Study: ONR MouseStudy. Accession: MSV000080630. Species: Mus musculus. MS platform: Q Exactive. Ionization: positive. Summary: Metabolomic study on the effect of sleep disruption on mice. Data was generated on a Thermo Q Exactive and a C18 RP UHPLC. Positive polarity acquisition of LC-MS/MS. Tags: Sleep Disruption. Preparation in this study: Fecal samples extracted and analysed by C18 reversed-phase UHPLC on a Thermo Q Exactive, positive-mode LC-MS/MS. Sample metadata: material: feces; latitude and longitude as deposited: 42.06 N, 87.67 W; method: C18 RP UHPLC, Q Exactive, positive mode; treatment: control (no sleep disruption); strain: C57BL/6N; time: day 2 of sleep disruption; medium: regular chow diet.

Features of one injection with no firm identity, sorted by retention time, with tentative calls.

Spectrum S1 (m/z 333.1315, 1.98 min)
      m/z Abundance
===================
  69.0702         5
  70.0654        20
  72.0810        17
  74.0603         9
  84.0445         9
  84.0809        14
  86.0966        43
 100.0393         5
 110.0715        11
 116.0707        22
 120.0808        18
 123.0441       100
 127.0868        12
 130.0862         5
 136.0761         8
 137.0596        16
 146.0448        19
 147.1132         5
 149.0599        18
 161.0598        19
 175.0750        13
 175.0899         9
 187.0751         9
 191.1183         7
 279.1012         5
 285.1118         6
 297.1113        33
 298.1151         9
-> Mass differences fit 2 H2O to 297.1113. Small ions: 120.0808 C8H10N+, 116.0707 C5H10NO2+, 86.0966 C5H12N+, 84.0809 C5H10N+, 84.0445 C4H6NO+, 74.0603 C3H8NO+, 72.0810 C4H10N+, 70.0654 C4H8N+. Often a marker: 120.0808 (phenylalanine immonium), 86.0966 (leucine or isoleucine immonium), 70.0654 (proline immonium); isomers are possible.

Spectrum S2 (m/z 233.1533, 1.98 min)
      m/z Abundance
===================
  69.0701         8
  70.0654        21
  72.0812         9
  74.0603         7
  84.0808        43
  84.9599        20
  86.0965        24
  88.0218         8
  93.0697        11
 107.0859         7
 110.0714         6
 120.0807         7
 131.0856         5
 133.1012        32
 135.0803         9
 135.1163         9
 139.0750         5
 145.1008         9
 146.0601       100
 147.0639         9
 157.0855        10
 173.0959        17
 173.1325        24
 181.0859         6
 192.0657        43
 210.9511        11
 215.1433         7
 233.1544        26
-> Mass differences fit C2H4O2 to 173.1325. Small ions: 173.1325 C13H17+, 145.1008 C11H13+, 135.1163 C10H15+, 133.1012 C10H13+, 131.0856 C10H11+, 107.0859 C8H11+, 93.0697 C7H9+, 86.0965 C5H12N+, 84.0808 C5H10N+, 72.0812 C4H10N+, 70.0654 C4H8N+, 69.0701 C5H9+. Often a marker: 86.0965 (leucine or isoleucine immonium), 84.0808 (lysine or pipecolate immonium), 70.0654 (proline immonium); isomers are possible.

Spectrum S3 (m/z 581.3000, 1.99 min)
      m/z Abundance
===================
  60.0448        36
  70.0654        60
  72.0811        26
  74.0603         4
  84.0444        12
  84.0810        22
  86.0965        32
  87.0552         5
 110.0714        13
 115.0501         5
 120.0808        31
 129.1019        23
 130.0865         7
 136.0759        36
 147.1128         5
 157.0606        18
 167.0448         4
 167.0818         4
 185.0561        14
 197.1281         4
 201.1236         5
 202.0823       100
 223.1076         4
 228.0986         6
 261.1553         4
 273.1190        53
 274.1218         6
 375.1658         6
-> Small ions: 157.0606 C6H9N2O3+, 120.0808 C8H10N+, 86.0965 C5H12N+, 84.0810 C5H10N+, 84.0444 C4H6NO+, 72.0811 C4H10N+, 70.0654 C4H8N+, 60.0448 C2H6NO+. Often a marker: 120.0808 (phenylalanine immonium), 86.0965 (leucine or isoleucine immonium), 84.0810 (lysine or pipecolate immonium); isomers are possible.

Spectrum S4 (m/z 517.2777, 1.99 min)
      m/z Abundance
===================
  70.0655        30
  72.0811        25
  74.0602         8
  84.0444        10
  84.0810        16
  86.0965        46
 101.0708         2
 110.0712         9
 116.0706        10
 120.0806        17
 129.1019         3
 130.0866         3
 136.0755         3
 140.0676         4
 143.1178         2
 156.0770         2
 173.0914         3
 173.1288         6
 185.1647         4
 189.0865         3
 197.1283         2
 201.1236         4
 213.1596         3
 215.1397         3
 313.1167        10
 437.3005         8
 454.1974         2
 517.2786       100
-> Best ion formula, uncertain: C28H38N4NaO4+. This ion alone may not settle the call. (p = 0.63).
Fragment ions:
70.0655 = C4H8N+
72.0811 = C4H10N+
74.0602 = C3H8NO+
84.0444 = C4H6NO+
84.0810 = C5H10N+
86.0965 = C5H12N+
101.0708 = C4H9N2O+
110.0712 = C5H8N3+
116.0706 = C5H10NO2+
120.0806 = C8H10N+
129.1019 = C6H13N2O+
130.0866 = C6H12NO2+
136.0755 = C8H10NO+
143.1178 = C7H15N2O+
156.0770 = C6H10N3O2+
173.0914 = C7H13N2O3+
173.1288 = C8H17N2O2+
185.1647 = C10H21N2O+
189.0865 = C7H13N2O4+
197.1283 = C10H17N2O2+
201.1236 = C9H17N2O3+
213.1596 = C11H21N2O2+
517.2786 = C28H38N4NaO4+ (precursor)

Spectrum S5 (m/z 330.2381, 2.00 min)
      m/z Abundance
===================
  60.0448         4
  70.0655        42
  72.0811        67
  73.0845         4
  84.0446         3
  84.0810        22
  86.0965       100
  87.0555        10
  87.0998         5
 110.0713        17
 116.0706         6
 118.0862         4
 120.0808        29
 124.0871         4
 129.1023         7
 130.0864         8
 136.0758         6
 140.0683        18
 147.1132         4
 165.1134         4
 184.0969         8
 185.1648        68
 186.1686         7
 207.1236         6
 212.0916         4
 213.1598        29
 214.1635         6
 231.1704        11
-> Ion C16H32N3O4+, likely [M+H]+ of C16H31N3O4; structure open. (p = 0.97).
Structure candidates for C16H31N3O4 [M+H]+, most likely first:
Leu-Val-Val, CC(C)CC(N)C(=O)NC(C(=O)NC(C(=O)O)C(C)C)C(C)C: 0.11
Ile-Val-Val, CCC(C)C(N)C(=O)NC(C(=O)NC(C(=O)O)C(C)C)C(C)C: 0.05
Val-Ile-Val, CCC(C)C(NC(=O)C(N)C(C)C)C(=O)NC(C(=O)O)C(C)C: 0.05
Val-Leu-Val, CC(C)CC(NC(=O)C(N)C(C)C)C(=O)NC(C(=O)O)C(C)C: 0.03
other: 0.76
Fragment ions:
70.0655 = C4H8N+
72.0811 = C4H10N+
84.0810 = C5H10N+
86.0965 = C5H12N+
87.0555 = C3H7N2O+
110.0713 = C5H8N3+
116.0706 = C5H10NO2+
120.0808 = C8H10N+
124.0871 = C6H10N3+
129.1023 = C6H13N2O+
130.0864 = C6H12NO2+
136.0758 = C8H10NO+
184.0969 = C9H14NO3+
185.1648 = C10H21N2O+
213.1598 = C11H21N2O2+
231.1704 = C11H23N2O3+

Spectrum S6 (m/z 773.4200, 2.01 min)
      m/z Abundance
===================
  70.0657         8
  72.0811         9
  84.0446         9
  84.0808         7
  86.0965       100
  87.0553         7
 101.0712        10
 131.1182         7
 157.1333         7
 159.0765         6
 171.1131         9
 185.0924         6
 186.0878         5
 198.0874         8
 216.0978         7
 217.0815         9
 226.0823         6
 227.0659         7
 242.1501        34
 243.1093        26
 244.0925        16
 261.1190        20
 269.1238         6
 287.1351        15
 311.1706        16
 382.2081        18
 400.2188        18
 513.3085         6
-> Best ion formula, uncertain: C32H57N10O12+. (p = 0.52).
Fragment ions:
70.0657 = C4H8N+
72.0811 = C4H10N+
84.0446 = C4H6NO+
84.0808 = C5H10N+
86.0965 = C5H12N+
87.0553 = C3H7N2O+
101.0712 = C4H9N2O+
131.1182 = C6H15N2O+
157.1333 = C8H17N2O+
159.0765 = C6H11N2O3+
171.1131 = C8H15N2O2+
185.0924 = C8H13N2O3+
186.0878 = C7H12N3O3+
198.0874 = C8H12N3O3+
217.0815 = C8H13N2O5+
227.0659 = C9H11N2O5+
242.1501 = C11H20N3O3+

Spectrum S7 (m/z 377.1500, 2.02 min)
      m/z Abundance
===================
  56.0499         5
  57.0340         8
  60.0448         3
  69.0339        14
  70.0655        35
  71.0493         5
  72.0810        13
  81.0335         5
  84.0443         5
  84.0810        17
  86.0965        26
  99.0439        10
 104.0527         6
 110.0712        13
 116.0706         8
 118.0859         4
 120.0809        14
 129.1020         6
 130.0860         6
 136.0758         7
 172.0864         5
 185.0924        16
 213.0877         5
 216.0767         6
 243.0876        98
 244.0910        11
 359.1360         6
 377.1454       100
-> Small ions: 120.0809 C8H10N+, 116.0706 C5H10NO2+, 86.0965 C5H12N+, 84.0810 C5H10N+, 84.0443 C4H6NO+, 72.0810 C4H10N+, 70.0655 C4H8N+, 69.0339 C4H5O+, 57.0340 C3H5O+, 56.0499 C3H6N+. Often a marker: 86.0965 (leucine or isoleucine immonium), 84.0810 (lysine or pipecolate immonium), 70.0655 (proline immonium); isomers are possible.

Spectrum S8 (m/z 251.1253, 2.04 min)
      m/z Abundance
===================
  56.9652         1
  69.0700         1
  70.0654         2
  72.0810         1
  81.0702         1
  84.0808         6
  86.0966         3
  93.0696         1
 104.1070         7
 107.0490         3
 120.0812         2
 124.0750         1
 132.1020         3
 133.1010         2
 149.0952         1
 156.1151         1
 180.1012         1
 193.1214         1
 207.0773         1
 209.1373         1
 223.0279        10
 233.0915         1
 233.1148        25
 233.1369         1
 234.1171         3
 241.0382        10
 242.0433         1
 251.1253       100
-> Mass differences fit H2O to 233.1148. Small ions: 120.0812 C8H10N+, 104.1070 C5H14NO+, 86.0966 C5H12N+, 84.0808 C5H10N+, 72.0810 C4H10N+, 70.0654 C4H8N+. Often a marker: 104.1070 (choline), 84.0808 (lysine or pipecolate immonium); isomers are possible.
